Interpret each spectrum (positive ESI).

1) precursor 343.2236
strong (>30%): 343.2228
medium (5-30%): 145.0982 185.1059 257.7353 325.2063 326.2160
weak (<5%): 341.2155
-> Best ion formula, uncertain: C20H32NaO3+. Retention 5.7 min.

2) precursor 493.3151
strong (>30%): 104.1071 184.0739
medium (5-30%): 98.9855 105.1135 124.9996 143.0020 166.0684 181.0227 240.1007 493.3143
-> Low-mass fragments fit 105.1135 C3H13N4+, 104.1071 C5H14NO+. Often a marker: 104.1071 (choline); isomers are possible. Formula: undetermined. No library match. Retention 6.0 min.

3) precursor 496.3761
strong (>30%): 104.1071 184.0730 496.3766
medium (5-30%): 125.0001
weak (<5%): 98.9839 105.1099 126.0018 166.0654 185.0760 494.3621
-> Likely the lipid LPC O-17:0 (C25H54NO6P, [M+H]+). Retention 6.1 min.
Peak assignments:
- 496.3766: precursor
- 184.0730: C5H15NO4P+
- 125.0001: C2H6O4P+
- 104.1071: C5H14NO+

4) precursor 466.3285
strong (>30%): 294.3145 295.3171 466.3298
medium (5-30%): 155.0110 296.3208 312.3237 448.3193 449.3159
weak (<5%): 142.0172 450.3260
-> Best ion formula, uncertain: C23H49NO6P+. The call may need more than this one scan. Retention 6.6 min.
Peak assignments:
- 466.3298: precursor
- 448.3193: C23H47NO5P+
- 312.3237: C20H42NO+
- 294.3145: C20H40N+

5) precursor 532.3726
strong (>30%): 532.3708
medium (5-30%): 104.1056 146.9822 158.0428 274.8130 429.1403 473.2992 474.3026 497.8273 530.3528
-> Likely formula C26H56NO6P ([M+Na]+, ion C26H56NNaO6P+). Retention 6.7 min.

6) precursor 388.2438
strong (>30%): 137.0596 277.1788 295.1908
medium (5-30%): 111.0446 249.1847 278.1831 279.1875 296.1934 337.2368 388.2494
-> Ranked ion formulas (unconfirmed): C18H34N3O6+ 0.19. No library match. Retention 7.1 min.

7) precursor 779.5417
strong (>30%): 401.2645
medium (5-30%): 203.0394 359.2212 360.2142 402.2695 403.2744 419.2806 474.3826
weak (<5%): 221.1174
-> Formula: undetermined. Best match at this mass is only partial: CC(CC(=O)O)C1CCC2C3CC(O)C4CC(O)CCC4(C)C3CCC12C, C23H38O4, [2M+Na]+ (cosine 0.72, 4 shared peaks). Retention 7.2 min.

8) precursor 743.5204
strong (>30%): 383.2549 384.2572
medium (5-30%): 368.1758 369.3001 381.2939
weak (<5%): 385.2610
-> Ranked ion formulas (unconfirmed): C43H71N2O8+ 0.11. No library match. Retention 7.4 min.

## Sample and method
Organism: Alcyonacea (coral)
MS platform: maXis 4G
Study design: Extracts of coral samples and some cyanobacterial collections were profiled by LC-MS/MS for a GNPS molecular networking survey.
Preparation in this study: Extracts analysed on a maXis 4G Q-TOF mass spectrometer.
Method: maXis 4G, LC-MS/MS
Material: coral extract
Title: SIO coral
